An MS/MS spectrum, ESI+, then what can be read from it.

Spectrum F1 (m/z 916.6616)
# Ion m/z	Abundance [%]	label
309.278	100	C20H37O2+
89.060	41	C4H9O2+
133.086	23	C6H13O3+
310.282	18
87.044	7	C4H7O2+
177.112	6	C8H17O4+
69.070	4	C5H9+
81.070	4
95.086	4
Assignment: [M+NH4]+ of C46H90O16; a weak lead is CCCCCCCCC=CCCCCCCCC(=O)OCCOCCOCCOCCOCCOCCOCCOCCOCCOCCOCCOCCOCCOCCO or something close to it. This scan alone may not settle the call. Eluted at 313 s.
Ranked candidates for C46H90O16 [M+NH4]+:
  CCCCCCCCC=CCCCCCCCC(=O)OCCOCCOCCOCCOCCOCCOCCOCCOCCOCCOCCOCCOCCOCCO (69%)
  not listed (31%)

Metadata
Organism or sample type: Homo sapiens
Mass spectrometer: Q Exactive
Method: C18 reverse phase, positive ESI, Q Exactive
Time: day 5
Material: feces
Extract: ethanol-water (9:1)
